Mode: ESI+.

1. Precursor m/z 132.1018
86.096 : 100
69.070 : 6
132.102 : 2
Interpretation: Ion C6H14NO2+, likely [M+H]+ of C6H13NO2; structure open. Likely class: Carboxylic acids and derivatives. Retention 10.9 min. Energy setting: 40.
Chance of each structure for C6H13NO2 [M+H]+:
Leucine, CC(C)CC(N)C(=O)O (34%)
Isoleucine, CCC(C)C(N)C(=O)O (7%)
Norleucine, CCCCC(N)C(=O)O (3%)
not listed (56%)
Peak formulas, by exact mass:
m/z 132.102 C6H14NO2+ precursor
m/z 86.096 C5H12N+ (loss of CH2O2)
m/z 69.070 C5H9+ (loss of CH5NO2)

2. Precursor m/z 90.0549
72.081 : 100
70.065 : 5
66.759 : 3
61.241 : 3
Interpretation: Ion formula C3H8NO2+; adduct and structure open. Some main peaks are unassigned, so the spectrum may be mixed. Retention 11.0 min. Energy setting: 40.

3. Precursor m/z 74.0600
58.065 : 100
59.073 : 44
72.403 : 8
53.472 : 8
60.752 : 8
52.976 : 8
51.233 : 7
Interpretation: Ion formula C3H8NO+; adduct and structure open. Retention 11.0 min. Energy setting: 40.

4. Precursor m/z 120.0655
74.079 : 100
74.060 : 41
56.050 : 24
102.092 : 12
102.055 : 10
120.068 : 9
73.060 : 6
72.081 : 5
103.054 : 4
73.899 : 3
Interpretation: Ion formula C4H10NO3+; adduct and structure open. The spectrum may be mixed. Retention 11.1 min. Energy setting: 40.

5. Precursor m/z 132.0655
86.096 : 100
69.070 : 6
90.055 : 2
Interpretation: Ion formula C5H10NO3+; adduct and structure open. This scan alone may not settle the call. Some main peaks are unassigned, so the spectrum may be mixed. The spectrum may be mixed. Retention 11.1 min. Energy setting: 40.

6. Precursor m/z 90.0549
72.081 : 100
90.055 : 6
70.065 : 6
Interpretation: Ion formula C3H8NO2+; adduct and structure open. Some main peaks are unassigned, so the spectrum may be mixed. Retention 11.2 min. Energy setting: 40.

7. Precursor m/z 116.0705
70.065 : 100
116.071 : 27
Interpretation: Best structure, with high confidence: Proline, O=C(O)C1CCCN1 (C5H9NO2, [M+H]+). This scan alone may not settle the call. Retention 11.2 min. Energy setting: 40.
Chance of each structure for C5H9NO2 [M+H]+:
Proline, O=C(O)C1CCCN1 (90%)
not listed (10%)
Peak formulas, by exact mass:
m/z 116.071 C5H10NO2+ precursor
m/z 70.065 C4H8N+ pyrrolinium (proline/pyrrolidine immonium)

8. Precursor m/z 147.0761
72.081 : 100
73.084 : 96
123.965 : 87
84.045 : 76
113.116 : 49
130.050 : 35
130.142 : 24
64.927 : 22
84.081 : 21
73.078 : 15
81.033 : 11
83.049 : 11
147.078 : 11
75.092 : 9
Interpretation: Likely Glutamine, NC(=O)CCC(N)C(=O)O (C5H10N2O3, [M+H]+). Some main peaks are unassigned, so the spectrum may be mixed. The spectrum may be mixed. Retention 11.2 min. Energy setting: 40.

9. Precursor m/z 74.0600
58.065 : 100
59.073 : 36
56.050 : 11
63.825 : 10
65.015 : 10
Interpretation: Ion C3H8NO+, likely [M+H]+ of C3H7NO; structure open. Retention 11.2 min. Energy setting: 40.

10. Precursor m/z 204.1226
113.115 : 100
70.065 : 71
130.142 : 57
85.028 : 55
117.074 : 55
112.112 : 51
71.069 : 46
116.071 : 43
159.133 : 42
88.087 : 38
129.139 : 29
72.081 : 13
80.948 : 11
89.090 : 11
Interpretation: Ion formula C9H18NO4+; adduct and structure open. This scan alone may not settle the call. Some main peaks are unassigned, so the spectrum may be mixed. The spectrum may be mixed. Retention 11.2 min. Energy setting: 40.

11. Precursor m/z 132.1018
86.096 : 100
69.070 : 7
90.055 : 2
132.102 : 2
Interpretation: Tentatively Isoleucine, CCC(C)C(N)C(=O)O or a related isomer (C6H13NO2, [M+H]+). Retention 11.3 min. Energy setting: 40.
Chance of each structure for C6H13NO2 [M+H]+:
Isoleucine, CCC(C)C(N)C(=O)O (26%)
Leucine, CC(C)CC(N)C(=O)O (9%)
Norleucine, CCCCC(N)C(=O)O (3%)
not listed (62%)
Peak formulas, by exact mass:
m/z 132.102 C6H14NO2+ precursor
m/z 86.096 C5H12N+ (loss of CH2O2)
m/z 69.070 C5H9+ (loss of CH5NO2)

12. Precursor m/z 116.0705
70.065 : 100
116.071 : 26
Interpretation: Ion formula C5H10NO2+; adduct and structure open. May be an in-source fragment. Retention 11.4 min. Energy setting: 40.
Peak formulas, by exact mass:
m/z 116.071 C5H10NO2+ precursor
m/z 70.065 C4H8N+ (loss of CH2O2)

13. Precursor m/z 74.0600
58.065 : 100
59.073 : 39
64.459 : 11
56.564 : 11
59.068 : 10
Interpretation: Ion formula C3H8NO+; adduct and structure open. Retention 11.4 min. Energy setting: 40.

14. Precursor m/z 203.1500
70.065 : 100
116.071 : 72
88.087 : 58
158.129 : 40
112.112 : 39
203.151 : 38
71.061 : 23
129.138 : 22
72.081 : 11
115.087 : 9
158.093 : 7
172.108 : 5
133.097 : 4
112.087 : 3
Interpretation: Tentatively Symmetric dimethylarginine, CN=C(NC)NCCCC(N)C(=O)O (C8H18N4O2, [M+H]+). Retention 11.5 min. Energy setting: 40.
Chance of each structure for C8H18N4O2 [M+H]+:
Symmetric dimethylarginine, CN=C(NC)NCCCC(N)C(=O)O (52%)
N,N-dimethylarginine, [H]N=C(NCCCC(N)C(=O)O)N(C)C (12%)
not listed (36%)
Peak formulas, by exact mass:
m/z 203.151 C8H19N4O2+ precursor
m/z 172.108 C7H14N3O2+ (loss of CH5N)
m/z 158.129 C7H16N3O+ (loss of CH3NO)
m/z 158.093 C6H12N3O2+ (loss of C2H7N)
m/z 133.097 C5H13N2O2+ (loss of C3H6N2)
m/z 129.138 C7H17N2+ (loss of CH2N2O2)
m/z 116.071 C5H10NO2+ (loss of C3H9N3)
m/z 115.087 C5H11N2O+ (loss of C3H8N2O)
m/z 112.112 C7H14N+ (loss of CH5N3O2)
m/z 88.087 C3H10N3+
m/z 72.081 C4H10N+
m/z 71.061 C3H7N2+
m/z 70.065 C4H8N+

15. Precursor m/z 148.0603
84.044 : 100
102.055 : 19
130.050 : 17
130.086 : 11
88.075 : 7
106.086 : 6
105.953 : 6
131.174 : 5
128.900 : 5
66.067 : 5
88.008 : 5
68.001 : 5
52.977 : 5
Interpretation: [M+H]+ of C5H9NO4; probably glutamic acid, NC(CCC(=O)O)C(=O)O or a near isomer. Retention 11.6 min. Energy setting: 40.
Chance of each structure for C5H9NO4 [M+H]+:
glutamic acid, NC(CCC(=O)O)C(=O)O (45%)
not listed (55%)
Peak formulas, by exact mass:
m/z 130.050 C5H8NO3+ (loss of H2O)
m/z 102.055 C4H8NO2+ (loss of CH2O2)
m/z 84.044 C4H6NO+ (loss of CH2O2 + H2O)

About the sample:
Organism or sample type: Mus musculus
Mass spectrometer: Thermo Q Exactive Orbitrap
Material: tumor interstitial fluid (pancreatic ductal adenocarcinoma)
Genotype: control (Arg1fl/fl)
This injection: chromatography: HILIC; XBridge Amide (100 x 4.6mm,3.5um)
Data set: HPLC-MS-MS analysis amino acid levels in PDAC IF samples upon arginase inhibition
